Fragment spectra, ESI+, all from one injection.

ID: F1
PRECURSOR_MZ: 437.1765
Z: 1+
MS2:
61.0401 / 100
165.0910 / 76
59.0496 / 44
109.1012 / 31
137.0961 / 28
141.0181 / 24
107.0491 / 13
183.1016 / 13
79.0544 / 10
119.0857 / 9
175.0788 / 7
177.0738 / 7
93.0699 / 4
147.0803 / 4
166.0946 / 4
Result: Best ion formula, uncertain: C17H29N2O11+. Observed at 101 s.
Fragment ions: 183.1016 C10H15O3+; 165.0910 C10H13O2+; 147.0803 C10H11O+; 141.0181 C6H5O4+; 137.0961 C9H13O+; 119.0857 C9H11+; 109.1012 C8H13+; 107.0491 C7H7O+; 93.0699 C7H9+; 79.0544 C6H7+; 59.0496 C3H7O+

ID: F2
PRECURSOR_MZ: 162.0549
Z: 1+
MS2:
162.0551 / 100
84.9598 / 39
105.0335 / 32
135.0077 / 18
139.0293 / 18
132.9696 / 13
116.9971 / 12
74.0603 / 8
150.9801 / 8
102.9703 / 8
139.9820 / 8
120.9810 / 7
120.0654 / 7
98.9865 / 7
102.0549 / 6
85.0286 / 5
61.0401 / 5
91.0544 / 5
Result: Best ion formula, uncertain: C9H8NO2+. Observed at 102 s.

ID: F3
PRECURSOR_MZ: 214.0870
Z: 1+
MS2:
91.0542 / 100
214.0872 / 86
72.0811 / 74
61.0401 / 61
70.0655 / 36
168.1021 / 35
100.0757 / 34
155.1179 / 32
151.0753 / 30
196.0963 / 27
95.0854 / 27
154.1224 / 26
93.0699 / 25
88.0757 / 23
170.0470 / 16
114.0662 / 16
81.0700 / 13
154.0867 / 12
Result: Best ion formula, uncertain: C13H12NO2+. A better scan would help confirm this. Observed at 102 s.

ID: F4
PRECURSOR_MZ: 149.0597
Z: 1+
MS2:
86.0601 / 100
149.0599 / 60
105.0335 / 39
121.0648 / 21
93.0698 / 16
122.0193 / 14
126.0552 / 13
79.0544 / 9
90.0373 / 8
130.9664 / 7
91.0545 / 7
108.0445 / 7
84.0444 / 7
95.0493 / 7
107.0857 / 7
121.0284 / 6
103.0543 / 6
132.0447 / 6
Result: Ion formula C9H9O2+; adduct and structure open. Observed at 102 s.

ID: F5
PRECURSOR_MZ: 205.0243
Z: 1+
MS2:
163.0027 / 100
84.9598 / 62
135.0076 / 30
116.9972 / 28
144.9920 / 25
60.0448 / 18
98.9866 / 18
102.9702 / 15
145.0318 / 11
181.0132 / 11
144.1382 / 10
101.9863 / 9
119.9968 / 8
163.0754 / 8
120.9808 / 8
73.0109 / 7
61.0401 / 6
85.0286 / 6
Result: Reads as calcium adduct ion (CaC3H9N4O4+). Observed at 103 s.

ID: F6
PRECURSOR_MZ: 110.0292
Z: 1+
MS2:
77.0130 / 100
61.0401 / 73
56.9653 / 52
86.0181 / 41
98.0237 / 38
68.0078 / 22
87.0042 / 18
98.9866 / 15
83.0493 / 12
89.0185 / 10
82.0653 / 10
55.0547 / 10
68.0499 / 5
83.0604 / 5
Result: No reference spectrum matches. Formula: undetermined. Observed at 103 s.

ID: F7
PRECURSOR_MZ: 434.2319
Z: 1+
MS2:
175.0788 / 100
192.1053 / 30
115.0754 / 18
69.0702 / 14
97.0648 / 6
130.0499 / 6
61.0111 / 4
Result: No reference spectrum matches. Candidate ion formulas, none certain: C19H36N3O6S+ 0.60. Top candidate: [M+H]+ of C19H35N3O6S. Under C19H36N3O6S+: fragments: 192.1053 C8H18NO2S+, 175.0788 C8H15O2S+, 130.0499 C5H8NO3+, 115.0754 C6H11O2+, 97.0648 C6H9O+, 69.0702 C5H9+, 61.0111 C2H5S+. Observed at 103 s.

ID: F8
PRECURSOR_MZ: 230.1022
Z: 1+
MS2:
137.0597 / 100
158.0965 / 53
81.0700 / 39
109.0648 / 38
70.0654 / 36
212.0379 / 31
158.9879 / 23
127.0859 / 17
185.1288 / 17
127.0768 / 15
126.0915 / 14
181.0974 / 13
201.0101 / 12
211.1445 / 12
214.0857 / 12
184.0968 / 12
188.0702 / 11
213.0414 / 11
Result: Tentatively the lipid FA 8:2;O2 amide of glycine (C10H15NO5, [M+H]+). A better scan would help confirm this. Observed at 104 s.
Fragment ions: 184.0968 C9H14NO3+; 137.0597 C8H9O2+; 126.0915 C7H12NO+; 109.0648 C7H9O+; 81.0700 C6H9+; 70.0654 C4H8N+

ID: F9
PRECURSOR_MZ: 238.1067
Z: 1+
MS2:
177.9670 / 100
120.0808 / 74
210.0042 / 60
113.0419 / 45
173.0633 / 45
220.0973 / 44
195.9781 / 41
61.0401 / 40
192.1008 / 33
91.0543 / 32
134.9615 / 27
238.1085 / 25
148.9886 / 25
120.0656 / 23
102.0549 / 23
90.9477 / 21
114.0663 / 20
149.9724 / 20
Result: Ion formula C12H16NO4+; adduct and structure open. A better scan would help confirm this. Some main peaks are unassigned, so the spectrum may be mixed. Observed at 105 s.

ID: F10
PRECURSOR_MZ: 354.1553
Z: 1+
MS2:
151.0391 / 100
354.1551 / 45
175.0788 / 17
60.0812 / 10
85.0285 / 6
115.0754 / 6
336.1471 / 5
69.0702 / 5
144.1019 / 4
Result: Likely formula C17H23NO7 ([M+H]+, ion C17H24NO7+). Observed at 105 s.
Chance of each structure for C17H23NO7 [M+H]+: COc1cc(C(=O)CC(=O)OC(CC(=O)[O-])C[N+](C)(C)C)ccc1O (in silico) 0.19; something else 0.81
Fragment ions: 354.1551 C17H24NO7+ (precursor); 151.0391 C8H7O3+; 144.1019 C7H14NO2+; 115.0754 C6H11O2+; 85.0285 C4H5O2+; 69.0702 C5H9+; 60.0812 C3H10N+

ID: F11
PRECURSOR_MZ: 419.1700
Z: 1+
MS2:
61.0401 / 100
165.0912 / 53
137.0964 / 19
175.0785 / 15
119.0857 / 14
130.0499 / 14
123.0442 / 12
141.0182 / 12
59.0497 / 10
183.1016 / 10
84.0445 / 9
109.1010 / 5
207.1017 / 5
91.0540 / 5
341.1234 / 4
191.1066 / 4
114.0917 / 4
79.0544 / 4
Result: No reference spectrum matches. Formula: undetermined. Low-mass fragments fit 165.0912 C10H13O2+, 141.0182 C6H5O4+, 137.0964 C9H13O+, 130.0499 C5H8NO3+, 123.0442 C7H7O2+, 119.0857 C9H11+, 109.1010 C8H13+, 84.0445 C4H6NO+, 59.0497 C3H7O+. Observed at 106 s.

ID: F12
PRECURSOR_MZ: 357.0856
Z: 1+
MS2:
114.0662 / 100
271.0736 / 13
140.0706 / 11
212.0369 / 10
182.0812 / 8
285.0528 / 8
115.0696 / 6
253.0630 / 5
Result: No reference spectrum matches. Candidate ion formulas, none certain: C13H17N4O6S+ 0.58. Top candidate: [M+H]+ of C13H16N4O6S. Under C13H17N4O6S+: peaks explained: 285.0528 C11H13N2O5S+, 271.0736 C11H15N2O4S+, 253.0630 C11H13N2O3S+, 212.0369 C9H10NO3S+, 182.0812 C9H12NO3+, 140.0706 C7H10NO2+, 114.0662 C4H8N3O+. Observed at 106 s.

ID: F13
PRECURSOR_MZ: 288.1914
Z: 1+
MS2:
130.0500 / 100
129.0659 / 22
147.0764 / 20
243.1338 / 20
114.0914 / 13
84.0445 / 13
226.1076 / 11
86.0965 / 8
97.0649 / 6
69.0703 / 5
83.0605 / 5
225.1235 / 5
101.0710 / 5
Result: Likely the lipid FA 8:1 amide of glutamine (C13H22N2O4, [M+NH4]+). Observed at 107 s.
Fragment ions: 243.1338 C11H19N2O4+; 225.1235 C11H17N2O3+; 147.0764 C5H11N2O3+; 130.0500 C5H8NO3+; 129.0659 C5H9N2O2+; 114.0914 C6H12NO+; 101.0710 C4H9N2O+; 97.0649 C6H9O+; 86.0965 C5H12N+; 84.0445 C4H6NO+; 83.0605 C4H7N2+; 69.0703 C5H9+

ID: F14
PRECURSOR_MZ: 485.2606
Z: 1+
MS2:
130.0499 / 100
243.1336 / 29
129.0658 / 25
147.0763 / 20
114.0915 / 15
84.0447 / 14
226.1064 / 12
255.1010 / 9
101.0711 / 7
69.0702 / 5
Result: Best ion formula, uncertain: C22H37N4O8+. Observed at 110 s.
Fragment ions: 255.1010 C16H15O3+; 243.1336 C11H19N2O4+; 226.1064 C11H16NO4+; 147.0763 C5H11N2O3+; 130.0499 C5H8NO3+; 129.0658 C5H9N2O2+; 114.0915 C6H12NO+; 101.0711 C4H9N2O+; 84.0447 C4H6NO+; 69.0702 C5H9+

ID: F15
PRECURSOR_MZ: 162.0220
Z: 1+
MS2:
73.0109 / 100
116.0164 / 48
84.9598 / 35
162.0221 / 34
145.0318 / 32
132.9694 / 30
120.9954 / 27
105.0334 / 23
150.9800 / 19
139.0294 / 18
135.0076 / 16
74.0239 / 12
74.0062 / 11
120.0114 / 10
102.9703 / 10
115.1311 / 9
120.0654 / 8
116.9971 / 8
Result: Best ion formula, uncertain: C5H8NO3S+. May be an in-source fragment. Observed at 111 s.
Fragment ions: 162.0221 C5H8NO3S+ (precursor); 120.9954 C3H5O3S+; 120.0114 C3H6NO2S+; 116.0164 C4H6NOS+; 74.0239 C2H4NO2+; 74.0062 C2H4NS+; 73.0109 C3H5S+

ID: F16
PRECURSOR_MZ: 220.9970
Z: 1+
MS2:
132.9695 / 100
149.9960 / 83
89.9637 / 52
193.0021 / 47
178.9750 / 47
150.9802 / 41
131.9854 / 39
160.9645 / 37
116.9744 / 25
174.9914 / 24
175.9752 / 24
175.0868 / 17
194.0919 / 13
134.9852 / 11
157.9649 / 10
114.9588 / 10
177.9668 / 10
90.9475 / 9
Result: Likely inorganic or metal-containing ion. Observed at 111 s.

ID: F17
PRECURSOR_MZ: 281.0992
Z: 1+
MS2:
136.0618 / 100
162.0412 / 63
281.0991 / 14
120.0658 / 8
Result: [M+H]+ of C10H12N6O4; best candidate, uncertain: 3-hydroxy-2-(7H-purin-6-ylcarbamoylamino)butanoic acid, CC(O)C(NC(=O)Nc1ncnc2nc[nH]c12)C(=O)O. Observed at 111 s.
Chance of each structure for C10H12N6O4 [M+H]+: 3-hydroxy-2-(7H-purin-6-ylcarbamoylamino)butanoic acid, CC(O)C(NC(=O)Nc1ncnc2nc[nH]c12)C(=O)O 0.66; something else 0.34
Fragment ions: 281.0991 C10H13N6O4+ (precursor); 162.0412 C6H4N5O+; 136.0618 C5H6N5+; 120.0658 C4H10NO3+

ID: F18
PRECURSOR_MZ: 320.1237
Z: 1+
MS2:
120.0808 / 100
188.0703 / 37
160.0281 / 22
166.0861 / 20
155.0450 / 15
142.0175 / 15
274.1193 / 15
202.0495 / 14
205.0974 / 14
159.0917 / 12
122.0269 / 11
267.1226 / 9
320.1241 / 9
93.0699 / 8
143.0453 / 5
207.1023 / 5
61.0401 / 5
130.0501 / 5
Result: Likely formula C15H17N3O5 ([M+H]+, ion C15H18N3O5+). Observed at 111 s.
Chance of each structure for C15H17N3O5 [M+H]+: aspartyltryptophan, NC(CC(=O)O)C(=O)NC(Cc1c[nH]c2ccccc12)C(=O)O 0.12; something else 0.88
Fragment ions: 320.1241 C15H18N3O5+ (precursor); 274.1193 C14H16N3O3+; 207.1023 C12H15O3+; 205.0974 C11H13N2O2+; 202.0495 C11H8NO3+; 188.0703 C11H10NO2+; 166.0861 C9H12NO2+; 159.0917 C10H11N2+; 155.0450 C6H7N2O3+; 143.0453 C5H7N2O3+; 130.0501 C5H8NO3+; 120.0808 C8H10N+; 93.0699 C7H9+

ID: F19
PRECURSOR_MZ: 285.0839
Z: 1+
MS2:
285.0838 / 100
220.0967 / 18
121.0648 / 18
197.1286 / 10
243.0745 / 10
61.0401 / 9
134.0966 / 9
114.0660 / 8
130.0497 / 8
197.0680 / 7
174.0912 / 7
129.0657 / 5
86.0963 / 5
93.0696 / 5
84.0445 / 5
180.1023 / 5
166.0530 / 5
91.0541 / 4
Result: Likely formula C13H14N2O4 ([M+Na]+, ion C13H14N2NaO4+). This ion alone may not settle the call. Observed at 112 s.
Fragment ions: 285.0838 C13H14N2NaO4+ (precursor); 243.0745 C11H12N2NaO3+; 220.0967 C12H14NO3+; 197.0680 C10H10N2NaO+; 180.1023 C10H14NO2+; 174.0912 C11H12NO+; 166.0530 C11H6N2+•; 134.0966 C9H12N+; 130.0497 C5H8NO3+; 129.0657 C5H9N2O2+; 121.0648 C8H9O+; 93.0696 C7H9+; 91.0541 C7H7+; 84.0445 C4H6NO+

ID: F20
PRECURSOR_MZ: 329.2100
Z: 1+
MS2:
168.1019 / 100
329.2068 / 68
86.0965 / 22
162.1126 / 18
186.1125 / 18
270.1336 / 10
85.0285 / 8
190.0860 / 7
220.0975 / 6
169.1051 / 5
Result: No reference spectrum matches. Formula: undetermined. Low-mass fragments fit 86.0965 C5H12N+, 85.0285 C4H5O2+. Commonly read as 86.0965 (leucine or isoleucine immonium), though other structures fit. Observed at 113 s.

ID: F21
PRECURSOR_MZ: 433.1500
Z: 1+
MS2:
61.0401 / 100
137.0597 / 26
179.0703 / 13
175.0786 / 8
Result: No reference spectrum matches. Formula: undetermined. Observed at 113 s.

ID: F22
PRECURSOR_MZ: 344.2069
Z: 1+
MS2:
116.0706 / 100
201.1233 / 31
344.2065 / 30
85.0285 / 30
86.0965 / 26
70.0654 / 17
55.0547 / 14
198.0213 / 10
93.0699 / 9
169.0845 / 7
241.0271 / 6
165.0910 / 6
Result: Likely formula C17H29NO6 ([M+H]+, ion C17H30NO6+). Observed at 114 s.
Fragment ions: 344.2065 C17H30NO6+ (precursor); 165.0910 C10H13O2+; 116.0706 C5H10NO2+; 93.0699 C7H9+; 86.0965 C5H12N+; 85.0285 C4H5O2+; 70.0654 C4H8N+; 55.0547 C4H7+

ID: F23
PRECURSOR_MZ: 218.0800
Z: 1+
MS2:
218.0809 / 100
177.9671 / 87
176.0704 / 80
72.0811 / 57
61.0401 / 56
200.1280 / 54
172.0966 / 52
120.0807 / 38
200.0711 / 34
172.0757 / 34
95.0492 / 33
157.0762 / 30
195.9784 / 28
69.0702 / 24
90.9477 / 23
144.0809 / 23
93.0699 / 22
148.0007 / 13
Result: Ion formula C12H12NO3+; adduct and structure open. A better scan would help confirm this. Observed at 114 s.

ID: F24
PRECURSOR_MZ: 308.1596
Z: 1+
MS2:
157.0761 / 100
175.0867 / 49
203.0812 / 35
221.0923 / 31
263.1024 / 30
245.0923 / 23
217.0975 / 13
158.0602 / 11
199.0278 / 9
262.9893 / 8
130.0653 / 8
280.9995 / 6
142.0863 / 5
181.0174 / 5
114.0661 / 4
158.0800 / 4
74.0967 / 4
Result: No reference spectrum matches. Candidate ion formulas, none certain: C15H22N3O4+ 0.32. Neutral losses: C2H7N to 263.1024, C3H9NO2 to 217.0975. Low-mass fragments fit 157.0761 C10H9N2+, 130.0653 C9H8N+. Observed at 115 s.

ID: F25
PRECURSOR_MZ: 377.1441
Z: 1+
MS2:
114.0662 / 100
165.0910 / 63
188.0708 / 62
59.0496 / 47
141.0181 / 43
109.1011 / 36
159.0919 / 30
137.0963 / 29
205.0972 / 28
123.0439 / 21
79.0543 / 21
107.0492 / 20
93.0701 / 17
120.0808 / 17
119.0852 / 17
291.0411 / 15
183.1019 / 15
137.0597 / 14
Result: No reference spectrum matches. Formula: undetermined. Low-mass fragments fit 159.0919 C10H11N2+, 141.0181 C6H5O4+, 137.0963 C9H13O+, 123.0439 C7H7O2+, 120.0808 C8H10N+, 119.0852 C9H11+, 114.0662 C4H8N3O+, 109.1011 C8H13+, 107.0492 C7H7O+, 93.0701 C7H9+, 79.0543 C6H7+, 59.0496 C3H7O+. Commonly read as 159.0919 (tryptophan immonium), 120.0808 (phenylalanine immonium), though other structures fit. Observed at 115 s.

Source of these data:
Species: Homo sapiens
Instrument: Q Exactive
Preparation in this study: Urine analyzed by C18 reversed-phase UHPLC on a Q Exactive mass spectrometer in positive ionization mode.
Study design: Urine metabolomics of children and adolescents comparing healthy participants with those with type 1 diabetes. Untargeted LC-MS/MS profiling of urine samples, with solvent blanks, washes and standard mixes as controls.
Method: C18 RP-UHPLC positive mode, Q Exactive
Clinical group: type 1 diabetes
Material: urine
Title: SEED Grants - - Urine
MassIVE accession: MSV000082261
